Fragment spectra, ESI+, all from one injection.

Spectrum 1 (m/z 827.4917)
827.4921:100[C45H72NaO12+ precursor] 519.2928:8[C27H44NaO8+] 67.0551:7[C5H7+] 81.0707:6[C6H9+] 85.0291:5[C4H5O2+] 97.0290:5[C5H5O2+] 61.0294:5[C2H5O2+] 79.0550:4[C6H7+] 73.0293:4[C3H5O2+] 69.0343:4[C4H5O+] 95.0863:4[C7H11+] 93.0706:3[C7H9+] 91.0397:3[C3H7O3+] 91.0549:2[C7H7+] 107.0861:2[C8H11+] 243.0839:2[C9H16NaO6+] 331.1884:2[C18H28NaO4+] 69.0708:2[C5H9+] 101.0239:2[C4H5O3+] 549.2682:2[C27H42NaO10+] 81.0344:1[C5H5O+] 109.1017:1[C8H13+] 95.0501:1[C6H7O+] 105.0706:1[C8H9+] 119.0863:1[C9H11+] 127.0394:1[C6H7O3+] 121.1019:1[C9H13+] 99.0447:1[C5H7O2+] 83.0864:1[C6H11+] 109.0290:1[C6H5O2+] 185.0435:1 291.1957:1[C18H27O3+] 71.0502:1[C4H7O+] 97.1020:1[C7H13+] 131.0862:1[C10H11+] 117.0710:1[C9H9+]
Which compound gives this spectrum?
Likely formula C45H72O12 ([M+Na]+, ion C45H72NaO12+). Confidence 0.78. CE 27.5.

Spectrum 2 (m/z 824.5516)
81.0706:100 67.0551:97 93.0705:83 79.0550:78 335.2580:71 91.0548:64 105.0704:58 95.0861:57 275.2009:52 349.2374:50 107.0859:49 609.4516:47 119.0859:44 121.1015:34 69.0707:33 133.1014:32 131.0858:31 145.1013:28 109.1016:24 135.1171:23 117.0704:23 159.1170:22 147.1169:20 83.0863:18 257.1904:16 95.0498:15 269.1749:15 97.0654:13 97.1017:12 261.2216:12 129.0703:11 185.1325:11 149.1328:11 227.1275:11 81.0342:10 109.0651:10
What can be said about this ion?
By mass alone: 159.1170 C12H15+, 149.1328 C11H17+, 147.1169 C11H15+, 145.1013 C11H13+, 135.1171 C10H15+, 133.1014 C10H13+, 131.0858 C10H11+, 129.0703 C10H9+, 121.1015 C9H13+, 119.0859 C9H11+, 117.0704 C9H9+, 109.1016 C8H13+, 109.0651 C7H9O+, 107.0859 C8H11+, 105.0704 C8H9+, 97.1017 C7H13+, 97.0654 C6H9O+, 95.0861 C7H11+, 93.0705 C7H9+, 91.0548 C7H7+. Formula: undetermined. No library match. CE 27.5.

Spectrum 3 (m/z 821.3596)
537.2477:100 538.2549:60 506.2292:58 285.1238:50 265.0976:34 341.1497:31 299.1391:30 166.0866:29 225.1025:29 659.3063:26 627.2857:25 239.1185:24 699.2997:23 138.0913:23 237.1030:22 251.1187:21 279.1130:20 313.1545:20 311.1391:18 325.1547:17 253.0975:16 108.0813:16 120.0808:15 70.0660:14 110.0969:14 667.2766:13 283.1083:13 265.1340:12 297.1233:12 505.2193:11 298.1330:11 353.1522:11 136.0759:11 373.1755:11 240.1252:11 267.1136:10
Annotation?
Mass differences fit C6H10O5 to 659.3063. By mass alone: 166.0866 C9H12NO2+, 138.0913 C8H12NO+, 136.0759 C8H10NO+, 120.0808 C8H10N+, 110.0969 C7H12N+, 108.0813 C7H10N+. Formula: undetermined. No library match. CE 27.5.

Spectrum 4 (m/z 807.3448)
492.2133:100[C27H30N3O6+] 327.1339:79[C18H19N2O4+] 309.1234:44[C18H17N2O3+] 166.0866:43[C9H12NO2+] 86.0971:39[C5H12N+] 480.2133:39[C26H30N3O6+] 460.1869:37[C26H26N3O5+] 70.0660:36[C4H8N+] 613.2653:33 138.0914:31[C8H12NO+] 120.0812:30[C8H10N+] 311.1387:28[C18H19N2O3+] 371.1604:28[C20H23N2O5+] 265.1337:23[C17H17N2O+] 653.2574:22[C33H39N3O11+•] 110.0969:22[C7H12N+] 251.1179:22[C16H15N2O+] 285.1236:22[C16H17N2O3+] 523.2322:22 225.1026:21[C14H13N2O+] 239.1181:20[C15H15N2O+] 265.0978:18[C16H13N2O2+] 339.1335:18[C19H19N2O4+] 279.1123:17[C17H15N2O2+] 369.1448:17[C20H21N2O5+] 299.1393:17[C17H19N2O3+] 136.0759:16[C8H10NO+] 108.0813:14[C7H10N+] 281.1277:14 337.1186:14[C19H17N2O4+] 645.2934:14[C35H41N4O8+] 254.1043:13 96.0813:13[C6H10N+] 297.1237:13[C17H17N2O3+] 448.1845:13[C22H28N2O8+•] 524.2390:13[C28H34N3O7+]
What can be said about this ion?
[M+H]+ of C41H50N4O13; a weak lead is C=CC1=C(C)C(Cc2[nH]c(C3c4[nH]c(Cc5[nH]c(C=O)c(C)c5CCOC5OC(CO)C(O)C(O)C5O)c(C)c4C(=O)C3C(=O)OC)c(CCC(=O)O)c2C)NC1=O or something close to it. Likely class: Tetrapyrroles and derivatives. Confidence 0.53. CE 27.5.
Candidates for C41H50N4O13 [M+H]+, with the chance of each: 0.53 C=CC1=C(C)C(Cc2[nH]c(C3c4[nH]c(Cc5[nH]c(C=O)c(C)c5CCOC5OC(CO)C(O)C(O)C5O)c(C)c4C(=O)C3C(=O)OC)c(CCC(=O)O)c2C)NC1=O; 0.47 not listed

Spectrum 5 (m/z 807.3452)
492.2130:100[C27H30N3O6+] 327.1337:78[C18H19N2O4+] 166.0865:45[C9H12NO2+] 613.2653:39 70.0659:37[C4H8N+] 480.2131:35[C26H30N3O6+] 309.1236:32[C18H17N2O3+] 86.0971:31[C5H12N+] 460.1860:31[C23H28N2O8+•] 120.0812:28[C8H10N+] 653.2580:28[C33H39N3O11+•] 138.0915:28[C8H12NO+] 285.1239:28[C16H17N2O3+] 371.1605:26[C20H23N2O5+] 265.1336:25[C17H17N2O+] 110.0969:24[C7H12N+] 523.2301:23[C25H35N2O10+] 225.1025:23[C14H13N2O+] 311.1388:23[C18H19N2O3+] 251.1179:22[C16H15N2O+] 239.1177:20[C15H15N2O+] 524.2365:19[C25H36N2O10+•] 265.0977:19[C16H13N2O2+] 645.2938:18[C35H41N4O8+] 369.1444:18[C20H21N2O5+] 281.1281:18[C17H17N2O2+] 339.1334:17 279.1133:16[C17H15N2O2+] 297.1241:16[C17H17N2O3+] 299.1388:16[C17H19N2O3+] 685.2861:15 448.1844:15[C22H28N2O8+•] 283.1074:15[C16H15N2O3+] 253.1338:14[C16H17N2O+] 108.0811:14[C7H10N+] 136.0756:14[C8H10NO+]
Annotation?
[M+H]+ of C41H50N4O13; a weak lead is C=CC1=C(C)C(Cc2[nH]c(C3c4[nH]c(Cc5[nH]c(C=O)c(C)c5CCOC5OC(CO)C(O)C(O)C5O)c(C)c4C(=O)C3C(=O)OC)c(CCC(=O)O)c2C)NC1=O or something close to it. Likely class: Tetrapyrroles and derivatives. Confidence 0.53. CE 27.5.
Candidates for C41H50N4O13 [M+H]+, with the chance of each: 0.53 C=CC1=C(C)C(Cc2[nH]c(C3c4[nH]c(Cc5[nH]c(C=O)c(C)c5CCOC5OC(CO)C(O)C(O)C5O)c(C)c4C(=O)C3C(=O)OC)c(CCC(=O)O)c2C)NC1=O; 0.47 not listed

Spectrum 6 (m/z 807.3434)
492.2135:100[C27H30N3O6+] 653.2579:83[C33H39N3O11+•] 523.2316:80[C28H33N3O7+•] 327.1342:72[C18H19N2O4+] 166.0865:71[C9H12NO2+] 613.2653:58 265.0974:50[C16H13N2O2+] 285.1237:46[C16H17N2O3+] 524.2398:46[C28H34N3O7+] 685.2842:45[C34H43N3O12+•] 225.1025:44[C14H13N2O+] 138.0915:39[C8H12NO+] 279.1128:35[C17H15N2O2+] 239.1179:34[C15H15N2O+] 645.2922:32 339.1341:30[C19H19N2O4+] 491.2047:29[C24H31N2O9+] 110.0969:29[C7H12N+] 237.1025:28[C15H13N2O+] 251.1180:27[C16H15N2O+] 266.1052:27[C16H14N2O2+•] 108.0813:26[C7H10N+] 297.1234:25[C17H17N2O3+] 311.1389:25[C18H19N2O3+] 325.1192:24[C18H17N2O4+] 283.1078:23[C16H15N2O3+] 281.1288:23[C17H17N2O2+] 299.1399:23[C17H19N2O3+] 265.1333:22[C17H17N2O+] 654.2649:22[C33H40N3O11+] 120.0812:20[C8H10N+] 309.1241:20[C18H17N2O3+] 253.0973:19[C15H13N2O2+] 136.0758:19[C8H10NO+] 238.1103:18[C15H14N2O+•] 338.1255:17
Annotation?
[M+H]+ of C41H50N4O13; a weak lead is C=CC1=C(C)C(Cc2[nH]c(C3c4[nH]c(Cc5[nH]c(C=O)c(C)c5CCOC5OC(CO)C(O)C(O)C5O)c(C)c4C(=O)C3C(=O)OC)c(CCC(=O)O)c2C)NC1=O or something close to it. Likely class: Tetrapyrroles and derivatives. Confidence 0.52. CE 27.5.
Candidates for C41H50N4O13 [M+H]+, with the chance of each: 0.31 C=CC1=C(C)C(Cc2[nH]c(C3c4[nH]c(Cc5[nH]c(C=O)c(C)c5CCOC5OC(CO)C(O)C(O)C5O)c(C)c4C(=O)C3C(=O)OC)c(CCC(=O)O)c2C)NC1=O; 0.69 not listed

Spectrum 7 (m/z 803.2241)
317.0656:100[C16H13O7+] 85.0291:15[C4H5O2+] 479.1191:13[C22H23O12+] 302.0423:11[C15H10O7+•] 153.0183:5[C7H5O4+] 97.0290:4[C5H5O2+] 274.0471:4 285.0394:4 69.0343:3 145.0497:3 127.0393:3 229.0495:2 318.0694:2
Annotation?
[M+H]+ of C34H42O22; a weak lead is Isorhamnetin 3-gentiobioside-7-glucoside, COc1cc(-c2oc3cc(OC4OC(CO)C(O)C(O)C4O)cc(O)c3c(=O)c2OC2OC(COC3OC(CO)C(O)C(O)C3O)C(O)C(O)C2O)ccc1O or something close to it. Likely class: Flavonoids. Confidence 0.52. CE 27.5.
Candidates for C34H42O22 [M+H]+, with the chance of each: 0.21 COc1cc(-c2oc3cc(OC4OC(COC5OC(CO)C(O)C(O)C5O)C(O)C(O)C4O)cc(O)c3c(=O)c2OC2OC(CO)C(O)C(O)C2O)ccc1O; 0.05 Brassicoside, COc1cc(-c2oc3cc(OC4OC(CO)C(O)C(O)C4O)cc(O)c3c(=O)c2OC2OC(CO)C(O)C(O)C2OC2OC(CO)C(O)C(O)C2O)ccc1O; 0.05 COc1cc(-c2oc3cc(OC4OC(CO)C(O)C(O)C4OC4OC(CO)C(O)C(O)C4O)cc(O)c3c(=O)c2OC2OC(CO)C(O)C(O)C2O)ccc1O (in silico); 0.04 Isorhamnetin 3-gentiobioside-7-glucoside, COc1cc(-c2oc3cc(OC4OC(CO)C(O)C(O)C4O)cc(O)c3c(=O)c2OC2OC(COC3OC(CO)C(O)C(O)C3O)C(O)C(O)C2O)ccc1O; 0.65 not listed

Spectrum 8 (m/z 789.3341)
636.2553:100[C33H38N3O10+] 667.2742:89 635.2478:55 251.1183:35[C16H15N2O+] 668.2808:34[C34H42N3O11+] 108.0813:33[C7H10N+] 653.2584:32 279.1131:27[C17H15N2O2+] 239.1181:26[C15H15N2O+] 136.0759:26[C8H10NO+] 166.0865:24[C9H12NO2+] 285.1233:24[C16H17N2O3+] 138.0915:22[C8H12NO+] 120.0811:22[C8H10N+] 225.1024:22[C14H13N2O+] 265.1337:20[C17H17N2O+] 265.0974:20[C16H13N2O2+] 293.1284:19[C18H17N2O2+] 110.0968:17[C7H12N+] 237.1023:17[C15H13N2O+] 757.3059:17 253.1338:16[C16H17N2O+] 150.0914:14[C9H12NO+] 70.0660:14[C4H8N+] 281.1282:14[C17H17N2O2+] 311.1387:14[C18H19N2O3+] 267.1129:14[C16H15N2O2+] 253.0977:13[C15H13N2O2+] 297.1233:13[C17H17N2O3+] 238.1096:12[C15H14N2O+•] 427.1873:12[C23H27N2O6+] 96.0814:11[C6H10N+] 148.0760:11[C9H10NO+] 299.1389:11[C17H19N2O3+] 263.1183:11[C17H15N2O+] 227.1182:11[C14H15N2O+]
Annotation?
Likely formula C41H48N4O12 ([M+H]+, ion C41H49N4O12+). Confidence 0.76. CE 27.5.

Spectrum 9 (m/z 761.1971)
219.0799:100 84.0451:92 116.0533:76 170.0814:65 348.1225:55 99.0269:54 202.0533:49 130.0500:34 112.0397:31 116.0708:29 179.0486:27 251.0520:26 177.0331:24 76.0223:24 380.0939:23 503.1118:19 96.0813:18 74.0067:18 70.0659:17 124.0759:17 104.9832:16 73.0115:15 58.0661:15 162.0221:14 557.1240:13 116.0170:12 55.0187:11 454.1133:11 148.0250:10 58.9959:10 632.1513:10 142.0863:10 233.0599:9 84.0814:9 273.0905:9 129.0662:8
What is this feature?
By mass alone: 170.0814 C8H12NO3+, 142.0863 C7H12NO2+, 130.0500 C5H8NO3+, 129.0662 C5H9N2O2+, 124.0759 C7H10NO+, 116.0708 C5H10NO2+, 112.0397 C5H6NO2+, 96.0813 C6H10N+. Formula: undetermined. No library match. CE 27.5.

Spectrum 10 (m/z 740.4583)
335.2583:100[C21H35O3+] 543.3688:74[C33H51O6+] 227.1279:56[C12H19O4+] 283.1543:47[C15H23O5+] 95.0861:47[C7H11+] 93.0705:47[C7H9+] 81.0707:45[C6H9+] 163.1120:45[C11H15O+] 67.0551:40[C5H7+] 135.1170:39[C10H15+] 79.0550:33[C6H7+] 107.0860:28[C8H11+] 145.1014:24[C11H13+] 121.1017:16[C9H13+] 91.0549:16[C7H7+] 55.0552:13[C4H7+] 69.0708:13[C5H9+] 105.0704:11[C8H9+] 109.1015:11[C8H13+] 119.0859:10[C9H11+] 261.2219:9[C18H29O+] 83.0862:8[C6H11+] 117.0702:8[C9H9+] 57.0345:8[C3H5O+] 181.1223:7[C11H17O2+] 95.0498:6[C6H7O+] 107.0497:6[C7H7O+] 306.2794:5[C20H36NO+] 131.0859:5[C10H11+] 133.1013:5[C10H13+] 544.3701:5 97.0652:4[C6H9O+] 121.0650:4[C8H9O+] 97.0291:3 123.1171:3 159.1166:3
What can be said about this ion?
Tentative composition C39H66NO12+. Confidence 0.64. CE 27.5.

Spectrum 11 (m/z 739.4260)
253.1953:100[C19H25+] 271.2058:59[C19H27O+] 157.1014:48[C12H13+] 85.0291:46[C4H5O2+] 577.3738:39[C33H53O8+] 69.0708:38[C5H9+] 433.2587:30[C25H37O6+] 61.0293:25[C2H5O2+] 147.1170:23[C11H15+] 159.1170:21[C12H15+] 97.0290:20[C5H5O2+] 115.0758:20[C6H11O2+] 109.0653:18[C7H9O+] 121.1014:17[C9H13+] 91.0396:16[C3H7O3+] 133.1014:16[C10H13+] 69.0344:15[C4H5O+] 109.1016:14[C8H13+] 105.0703:14[C8H9+] 145.1013:13[C11H13+] 81.0706:13[C6H9+] 167.1069:13[C10H15O2+] 107.0861:12[C8H11+] 131.0858:11[C10H11+] 127.0393:11[C6H7O3+] 415.3216:11[C27H43O3+] 143.0858:10[C11H11+] 93.0705:10[C7H9+] 91.0548:9[C7H7+] 171.1171:9[C13H15+] 97.0654:9[C6H9O+] 145.0496:9[C6H9O4+] 67.0551:8[C5H7+] 73.0293:8[C3H5O2+] 119.0860:8[C9H11+] 173.1328:7[C13H17+]
What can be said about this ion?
[M+H]+ of C39H62O13; a weak lead is Funkioside C, CC1CCC2(OC1)OC1CC3C4CC=C5CC(OC6OC(CO)C(OC7OC(CO)C(O)C(O)C7O)C(O)C6O)CCC5(C)C4CCC3(C)C1C2C or something close to it. Likely class: Steroids and steroid derivatives. Confidence 0.52. CE 27.5.
Candidates, with the chance of each: 0.10 Melongoside F, CC1CCC2(OC1)OC1CC3C4CC=C5CC(OC6OC(CO)C(O)C(O)C6OC6OC(CO)C(O)C(O)C6O)CCC5(C)C4CCC3(C)C1C2C as [M+H]+; 0.05 Funkioside C, CC1CCC2(OC1)OC1CC3C4CC=C5CC(OC6OC(CO)C(OC7OC(CO)C(O)C(O)C7O)C(O)C6O)CCC5(C)C4CCC3(C)C1C2C as [M+H]+; 0.05 CC(CCC1(O)OC2CC3C4CC=C5CC(OC6OC(CO)C(O)C(O)C6O)CCC5(C)C4CCC3(C)C2C1C)COC1OC(CO)C(O)C(O)C1O as [M+H-H2O]+; 0.80 not listed

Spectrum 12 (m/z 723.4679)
81.0707:100[C6H9+] 67.0551:73[C5H7+] 503.3734:44[C31H51O5+] 91.0548:41[C7H7+] 79.0549:40[C6H7+] 93.0706:39[C7H9+] 95.0860:36[C7H11+] 561.4157:35[C34H57O6+] 107.0861:25[C8H11+] 335.2575:24 133.1014:22[C10H13+] 105.0704:20[C8H9+] 71.0500:19[C4H7O+] 55.0551:19[C4H7+] 81.0344:19[C5H5O+] 121.1018:18[C9H13+] 83.0500:18[C5H7O+] 109.1015:18[C8H13+] 69.0707:17[C5H9+] 131.0860:17[C10H11+] 119.0860:16[C9H11+] 159.1170:14[C12H15+] 505.3877:12 147.1171:10[C11H15+] 123.1170:10[C9H15+] 69.0343:9[C4H5O+] 85.0654:9[C5H9O+] 135.1172:9[C10H15+] 269.1747:9[C15H25O4+] 145.1014:9[C11H13+] 149.1323:8[C11H17+] 57.0343:8[C3H5O+] 187.1329:8[C10H19O3+] 95.0494:8[C6H7O+] 117.0703:8[C9H9+] 83.0861:8[C6H11+]
Annotation?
Tentative composition C40H67O11+. Confidence 0.56. CE 27.5.

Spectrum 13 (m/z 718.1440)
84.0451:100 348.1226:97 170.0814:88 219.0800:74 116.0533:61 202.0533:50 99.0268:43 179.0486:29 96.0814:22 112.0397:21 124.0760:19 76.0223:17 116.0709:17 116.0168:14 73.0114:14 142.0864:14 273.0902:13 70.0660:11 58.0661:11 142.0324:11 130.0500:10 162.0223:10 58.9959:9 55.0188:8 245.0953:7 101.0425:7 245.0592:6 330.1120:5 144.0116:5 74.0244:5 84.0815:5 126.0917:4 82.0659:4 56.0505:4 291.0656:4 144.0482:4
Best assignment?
By mass alone: 170.0814 C8H12NO3+, 142.0864 C7H12NO2+, 130.0500 C5H8NO3+, 124.0760 C7H10NO+, 116.0709 C5H10NO2+, 112.0397 C5H6NO2+. Formula: undetermined. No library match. CE 27.5.

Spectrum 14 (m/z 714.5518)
262.2532:100[C18H32N+] 516.4779:32[C34H62NO2+] 94.0658:18[C6H8N+] 534.4886:17[C34H64NO3+] 67.0551:13[C5H7+] 81.0707:10[C6H9+] 91.0549:10[C7H7+] 79.0550:10[C6H7+] 95.0736:9 93.0705:9[C7H9+] 69.0707:8[C5H9+] 280.2634:8[C18H34NO+] 82.0658:7[C5H8N+] 95.0861:7[C7H11+] 250.2533:7[C17H32N+] 272.2588:7[C16H34NO2+] 55.0551:6[C4H7+] 245.2267:6[C18H29+] 121.1015:6[C9H13+] 107.0858:5[C8H11+] 83.0863:5[C6H11+] 96.0814:5[C6H10N+] 119.0858:5[C9H11+] 105.0703:5[C8H9+] 504.4778:5[C33H62NO2+] 518.4931:5[C34H64NO2+] 56.0505:4[C3H6N+] 108.0814:4 696.5402:4 57.0707:3 109.1020:3 80.0503:3 233.2262:3 97.1019:3 133.1014:3 135.1171:3
What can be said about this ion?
Tentatively the lipid HexCer 34:2;O3 (C40H75NO9, [M+H]+). Confidence 0.61. CE 27.5.

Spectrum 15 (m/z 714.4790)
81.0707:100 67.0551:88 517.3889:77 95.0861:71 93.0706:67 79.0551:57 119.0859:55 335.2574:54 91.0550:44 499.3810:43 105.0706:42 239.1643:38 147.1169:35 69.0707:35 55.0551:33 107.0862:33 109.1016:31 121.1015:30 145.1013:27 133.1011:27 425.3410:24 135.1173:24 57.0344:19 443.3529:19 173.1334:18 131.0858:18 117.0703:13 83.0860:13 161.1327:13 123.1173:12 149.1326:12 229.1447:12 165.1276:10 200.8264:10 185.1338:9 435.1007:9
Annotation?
By mass alone: 165.1276 C11H17O+, 161.1327 C12H17+, 149.1326 C11H17+, 147.1169 C11H15+, 145.1013 C11H13+, 135.1173 C10H15+, 133.1011 C10H13+, 131.0858 C10H11+, 123.1173 C9H15+, 121.1015 C9H13+, 119.0859 C9H11+, 117.0703 C9H9+, 109.1016 C8H13+, 95.0861 C7H11+, 83.0860 C6H11+. Formula: undetermined. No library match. CE 27.5.

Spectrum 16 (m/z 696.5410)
262.2531:100[C18H32N+] 516.4778:23[C34H62NO2+] 94.0657:18[C6H8N+] 67.0551:11[C5H7+] 81.0706:10[C6H9+] 79.0550:10[C6H7+] 93.0705:9[C7H9+] 91.0549:9[C7H7+] 95.0736:8 95.0861:8[C7H11+] 69.0707:8[C5H9+] 518.4933:8[C34H64NO2+] 82.0659:6[C5H8N+] 250.2532:6[C17H32N+] 280.2638:6[C18H34NO+] 96.0813:6[C6H10N+] 534.4883:6[C34H64NO3+] 55.0551:6[C4H7+] 119.0859:5[C9H11+] 121.1015:5[C9H13+] 105.0703:5[C8H9+] 245.2265:5[C18H29+] 272.2587:5[C16H34NO2+] 83.0863:4[C6H11+] 107.0860:4[C8H11+] 56.0505:4 133.1014:4 108.0812:3 85.0291:3 504.4772:3 80.0502:3 135.1169:3 233.2267:3 57.0708:3 696.5401:3[C40H74NO8+ precursor] 109.1015:3
Annotation?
Tentatively the lipid HexCer 34:3;O2 (C40H73NO8, [M+H]+). Confidence 0.56. CE 27.5.

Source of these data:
Source given for the study: Allium macrostemon
Acquired on: Q Exactive
Dataset: Reference metabolome of Allium macrostemon, several tissues, redundant spectra removed
